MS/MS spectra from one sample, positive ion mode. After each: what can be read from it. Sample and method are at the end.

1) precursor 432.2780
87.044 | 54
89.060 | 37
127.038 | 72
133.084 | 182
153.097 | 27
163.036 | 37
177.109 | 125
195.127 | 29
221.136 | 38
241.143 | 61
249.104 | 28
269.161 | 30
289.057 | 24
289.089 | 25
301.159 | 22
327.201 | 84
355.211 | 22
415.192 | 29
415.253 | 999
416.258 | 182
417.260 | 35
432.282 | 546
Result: Fragments: 415.253 C18H39O10+, 327.201 C14H31O8+, 127.038 C6H7O3+, 87.044 C4H7O2+. [M+NH4]+ of C18H38O10; best candidate, uncertain: Nonaethylene glycol, OCCOCCOCCOCCOCCOCCOCCOCCOCCO. Confidence 0.62. Elutes at 2.4 min.
Ranked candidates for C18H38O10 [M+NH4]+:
  Nonaethylene glycol, OCCOCCOCCOCCOCCOCCOCCOCCOCCO, p=62%
  not listed, p=38%

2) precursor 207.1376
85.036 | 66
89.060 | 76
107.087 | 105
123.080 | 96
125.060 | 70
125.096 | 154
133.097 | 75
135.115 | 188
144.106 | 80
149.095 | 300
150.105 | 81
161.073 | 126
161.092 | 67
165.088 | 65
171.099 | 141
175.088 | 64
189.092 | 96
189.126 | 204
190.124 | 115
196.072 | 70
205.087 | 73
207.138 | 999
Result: Fragment formulas: 189.126 C13H17O+, 149.095 C10H13O+, 125.096 C8H13O+. C13H19O2+; most likely C13H18O2 as [M+H]+. No structure assigned. Elutes at 2.5 min.

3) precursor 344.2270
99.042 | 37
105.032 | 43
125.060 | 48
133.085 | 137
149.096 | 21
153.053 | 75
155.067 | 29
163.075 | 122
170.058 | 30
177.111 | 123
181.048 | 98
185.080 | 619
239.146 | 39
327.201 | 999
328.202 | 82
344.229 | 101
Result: Main product ions: 327.201 C14H31O8+, 185.080 C9H13O4+. Likely heptaethylene glycol, OCCOCCOCCOCCOCCOCCOCCO (C14H30O8, [M+NH4]+). Confidence 0.86. Elutes at 2.3 min.
Ranked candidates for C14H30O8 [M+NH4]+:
  heptaethylene glycol, OCCOCCOCCOCCOCCOCCOCCO, p=86%
  not listed, p=14%

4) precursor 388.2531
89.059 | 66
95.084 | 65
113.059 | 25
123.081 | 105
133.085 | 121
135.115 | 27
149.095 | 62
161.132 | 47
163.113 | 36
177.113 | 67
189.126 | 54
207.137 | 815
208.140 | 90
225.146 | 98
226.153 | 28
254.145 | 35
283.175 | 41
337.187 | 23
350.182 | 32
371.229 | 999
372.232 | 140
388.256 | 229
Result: Assigned ions: 371.229 C16H35O9+, 225.146 C13H21O3+, 207.137 C13H19O2+, 177.113 C8H17O4+, 133.085 C6H13O3+, 123.081 C8H11O+. Likely Octaethylene glycol, OCCOCCOCCOCCOCCOCCOCCOCCO (C16H34O9, [M+NH4]+). Confidence 0.82. Elutes at 2.4 min.
Ranked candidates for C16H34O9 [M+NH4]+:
  Octaethylene glycol, OCCOCCOCCOCCOCCOCCOCCOCCO, p=82%
  not listed, p=18%

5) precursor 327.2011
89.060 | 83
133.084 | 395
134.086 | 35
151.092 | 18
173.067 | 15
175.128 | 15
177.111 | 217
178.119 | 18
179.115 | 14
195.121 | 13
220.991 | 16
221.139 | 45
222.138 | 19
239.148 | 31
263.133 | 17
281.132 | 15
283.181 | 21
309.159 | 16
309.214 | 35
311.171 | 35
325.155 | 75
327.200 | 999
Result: Fragment formulas: 221.139 C10H21O5+, 177.111 C8H17O4+, 133.084 C6H13O3+, 89.060 C4H9O2+. Likely heptaethylene glycol, OCCOCCOCCOCCOCCOCCOCCO (C14H30O8, [M+H]+). Confidence 0.89. Elutes at 2.4 min.
Ranked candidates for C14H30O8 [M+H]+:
  heptaethylene glycol, OCCOCCOCCOCCOCCOCCOCCO, p=89%
  not listed, p=11%

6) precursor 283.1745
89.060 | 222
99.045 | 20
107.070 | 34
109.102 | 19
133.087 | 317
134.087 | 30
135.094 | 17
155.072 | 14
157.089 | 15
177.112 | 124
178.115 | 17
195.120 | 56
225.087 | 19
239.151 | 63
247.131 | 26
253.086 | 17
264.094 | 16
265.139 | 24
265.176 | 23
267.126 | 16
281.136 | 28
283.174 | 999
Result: Composition C12H27O7+; not identified further. This scan alone may not settle the call. Elutes at 2.2 min.

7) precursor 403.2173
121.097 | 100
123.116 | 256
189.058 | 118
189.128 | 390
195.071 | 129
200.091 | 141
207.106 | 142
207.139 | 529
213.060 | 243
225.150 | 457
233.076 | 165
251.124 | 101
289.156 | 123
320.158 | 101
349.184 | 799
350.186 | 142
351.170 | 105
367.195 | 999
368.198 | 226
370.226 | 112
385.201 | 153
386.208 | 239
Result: Losses from the precursor: 2 H2O to 367.195, 3 H2O to 349.184. Small ions: 123.116 C9H15+. Elutes at 2.4 min.

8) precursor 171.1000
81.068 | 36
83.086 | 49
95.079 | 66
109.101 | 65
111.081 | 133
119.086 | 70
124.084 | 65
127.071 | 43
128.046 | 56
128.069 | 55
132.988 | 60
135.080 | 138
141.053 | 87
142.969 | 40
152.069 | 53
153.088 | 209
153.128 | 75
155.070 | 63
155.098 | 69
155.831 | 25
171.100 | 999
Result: Tentative composition C9H15O3+. This scan alone may not settle the call. Elutes at 2.1 min.

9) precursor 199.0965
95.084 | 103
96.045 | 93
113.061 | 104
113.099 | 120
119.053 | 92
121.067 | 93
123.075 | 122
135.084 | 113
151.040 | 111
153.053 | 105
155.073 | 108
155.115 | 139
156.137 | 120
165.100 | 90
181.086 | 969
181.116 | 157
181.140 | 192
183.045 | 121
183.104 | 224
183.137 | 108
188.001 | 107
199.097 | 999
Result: Assigned ions: 181.086 C10H13O3+, 95.084 C7H11+. Composition C10H15O4+; not identified further. Elutes at 2.1 min.

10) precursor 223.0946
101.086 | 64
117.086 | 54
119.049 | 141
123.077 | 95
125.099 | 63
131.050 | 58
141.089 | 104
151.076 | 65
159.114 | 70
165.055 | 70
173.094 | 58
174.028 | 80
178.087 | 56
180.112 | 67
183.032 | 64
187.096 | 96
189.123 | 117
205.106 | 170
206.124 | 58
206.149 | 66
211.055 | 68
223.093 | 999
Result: Tentative composition C10H16NaO4+. This scan alone may not settle the call. Elutes at 2.2 min.

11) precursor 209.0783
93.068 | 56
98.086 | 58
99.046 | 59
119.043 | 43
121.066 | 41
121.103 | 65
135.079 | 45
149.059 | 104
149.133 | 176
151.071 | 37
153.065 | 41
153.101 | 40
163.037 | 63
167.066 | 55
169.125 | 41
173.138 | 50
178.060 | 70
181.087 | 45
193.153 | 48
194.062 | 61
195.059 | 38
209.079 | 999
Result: Losses from the precursor: C2H2O to 167.066, C2H6O to 163.037, C2H2O3 to 135.079. Elutes at 2.3 min.

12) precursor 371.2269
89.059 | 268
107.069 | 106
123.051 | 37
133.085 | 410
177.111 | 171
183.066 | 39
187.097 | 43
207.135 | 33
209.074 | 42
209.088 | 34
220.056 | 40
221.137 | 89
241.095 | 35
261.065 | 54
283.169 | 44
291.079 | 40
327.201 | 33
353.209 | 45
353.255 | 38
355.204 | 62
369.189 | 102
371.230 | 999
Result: Tentative formulas, best first: C16H35O9+ (48% of fragment height). Small ions: 107.069 C4H11O3+, 89.059 C4H9O2+. Often a marker: 89.059 (polyethylene glycol unit); isomers are possible. Elutes at 2.5 min.

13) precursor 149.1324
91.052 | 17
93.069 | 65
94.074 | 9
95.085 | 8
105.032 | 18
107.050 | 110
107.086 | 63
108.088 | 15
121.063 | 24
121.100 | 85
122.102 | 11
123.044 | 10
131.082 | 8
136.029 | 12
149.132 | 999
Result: Peaks explained: 121.100 C9H13+, 93.069 C7H9+. Composition C11H17+; not identified further. Confidence 1.00. Elutes at 2.6 min.
Ranked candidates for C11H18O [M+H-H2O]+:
  2-(4-methylcyclohex-3-en-1-yl)but-3-en-2-ol, C=CC(C)(O)C1CC=C(C)CC1, p=12%
  not listed, p=88%

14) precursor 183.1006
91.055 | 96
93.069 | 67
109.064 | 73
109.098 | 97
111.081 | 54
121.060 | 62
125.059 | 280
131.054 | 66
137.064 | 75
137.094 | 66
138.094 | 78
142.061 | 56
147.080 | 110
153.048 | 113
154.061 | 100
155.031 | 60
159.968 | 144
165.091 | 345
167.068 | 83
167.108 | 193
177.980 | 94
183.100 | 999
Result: Peaks explained: 165.091 C10H13O2+, 125.059 C7H9O2+. Composition C10H15O3+; not identified further. Elutes at 2.1 min.

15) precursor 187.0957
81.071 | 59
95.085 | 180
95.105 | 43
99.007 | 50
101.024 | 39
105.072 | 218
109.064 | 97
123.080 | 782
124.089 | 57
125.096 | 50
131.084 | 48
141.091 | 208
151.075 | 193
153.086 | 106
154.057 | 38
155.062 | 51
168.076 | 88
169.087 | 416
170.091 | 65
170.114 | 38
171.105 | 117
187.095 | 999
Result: Fragment formulas: 151.075 C9H11O2+, 141.091 C8H13O2+, 123.080 C8H11O+, 95.085 C7H11+. C9H15O4+; most likely C9H14O4 as [M+H]+. No structure assigned. Confidence 0.89. Elutes at 2.3 min.

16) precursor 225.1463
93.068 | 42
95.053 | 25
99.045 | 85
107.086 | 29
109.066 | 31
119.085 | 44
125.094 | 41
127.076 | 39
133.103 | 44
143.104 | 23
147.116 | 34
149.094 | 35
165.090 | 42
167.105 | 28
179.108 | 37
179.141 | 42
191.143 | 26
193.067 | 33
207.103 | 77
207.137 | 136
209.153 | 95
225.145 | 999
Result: Losses from the precursor: CH2O2 to 179.141. Elutes at 2.6 min.

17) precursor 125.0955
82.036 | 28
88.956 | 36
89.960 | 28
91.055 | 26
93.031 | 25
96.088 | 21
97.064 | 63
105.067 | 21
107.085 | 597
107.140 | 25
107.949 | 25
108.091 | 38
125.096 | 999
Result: Assigned ions: 107.085 C8H11+, 97.064 C6H9O+. C8H13O+; most likely C8H12O as [M+H]+. No structure assigned. Confidence 0.80. Elutes at 2.5 min.

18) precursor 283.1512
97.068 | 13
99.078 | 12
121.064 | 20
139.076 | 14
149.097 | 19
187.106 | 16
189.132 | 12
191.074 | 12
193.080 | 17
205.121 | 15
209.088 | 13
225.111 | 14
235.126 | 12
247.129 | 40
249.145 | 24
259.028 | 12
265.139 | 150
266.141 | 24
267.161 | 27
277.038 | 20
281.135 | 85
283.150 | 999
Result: Peaks explained: 265.139 C13H22NaO4+, 121.064 C8H9O+. Tentative composition C13H24NaO5+. Elutes at 2.5 min.

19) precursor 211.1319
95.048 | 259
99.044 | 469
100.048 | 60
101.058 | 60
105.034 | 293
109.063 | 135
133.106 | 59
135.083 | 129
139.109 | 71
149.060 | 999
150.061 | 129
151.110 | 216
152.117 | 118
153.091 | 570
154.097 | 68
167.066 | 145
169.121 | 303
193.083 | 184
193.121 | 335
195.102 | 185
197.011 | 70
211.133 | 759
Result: Fragment formulas: 193.121 C12H17O2+, 169.121 C10H17O2+, 153.091 C9H13O2+, 149.060 C9H9O2+, 105.034 C7H5O+, 99.044 C5H7O2+. C12H19O3+; most likely C12H18O3 as [M+H]+. No structure assigned. Confidence 0.79. Elutes at 2.4 min.
Ranked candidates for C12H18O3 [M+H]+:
  CC(=O)C=CC1C2(C)CC(O)CC1(C)O2, p=10%
  not listed, p=90%

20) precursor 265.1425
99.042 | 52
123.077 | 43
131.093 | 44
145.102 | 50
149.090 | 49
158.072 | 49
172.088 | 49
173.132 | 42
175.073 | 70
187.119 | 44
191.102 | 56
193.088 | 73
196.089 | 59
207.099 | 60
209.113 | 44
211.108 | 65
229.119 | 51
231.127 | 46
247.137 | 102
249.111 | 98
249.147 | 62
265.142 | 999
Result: Assigned ions: 249.111 C14H17O4+, 173.132 C13H17+, 145.102 C11H13+. C15H21O4+; most likely C15H20O4 as [M+H]+. No structure assigned. Elutes at 2.6 min.

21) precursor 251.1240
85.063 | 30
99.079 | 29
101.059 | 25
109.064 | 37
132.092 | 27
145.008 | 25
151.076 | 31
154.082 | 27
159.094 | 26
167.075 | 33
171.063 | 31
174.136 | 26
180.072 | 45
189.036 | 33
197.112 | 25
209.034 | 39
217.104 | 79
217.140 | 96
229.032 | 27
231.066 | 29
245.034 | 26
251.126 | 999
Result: Tentative composition C12H20NaO4+. This scan alone may not settle the call. Elutes at 2.0 min.

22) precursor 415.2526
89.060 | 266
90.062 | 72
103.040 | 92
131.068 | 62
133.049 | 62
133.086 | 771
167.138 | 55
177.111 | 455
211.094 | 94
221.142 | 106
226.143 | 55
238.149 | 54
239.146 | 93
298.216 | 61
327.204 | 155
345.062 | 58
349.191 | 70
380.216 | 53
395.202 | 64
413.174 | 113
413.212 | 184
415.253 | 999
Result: Assigned ions: 211.094 C11H15O4+, 177.111 C8H17O4+, 133.086 C6H13O3+, 133.049 C5H9O4+, 103.040 C4H7O3+, 89.060 C4H9O2+. Likely Nonaethylene glycol, OCCOCCOCCOCCOCCOCCOCCOCCOCCO (C18H38O10, [M+H]+). Confidence 0.79. Elutes at 2.6 min.
Ranked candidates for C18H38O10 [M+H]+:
  Nonaethylene glycol, OCCOCCOCCOCCOCCOCCOCCOCCOCCO, p=79%
  OCCOCCOCCOCC(COCCO)COCCOCCOCCO, p=6%
  COCOCOCCCOCOCCCOCOCCCOCCOCCO, p=3%
  not listed, p=12%

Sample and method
Study organism: Homo sapiens
Acquired on: maXis
Preparation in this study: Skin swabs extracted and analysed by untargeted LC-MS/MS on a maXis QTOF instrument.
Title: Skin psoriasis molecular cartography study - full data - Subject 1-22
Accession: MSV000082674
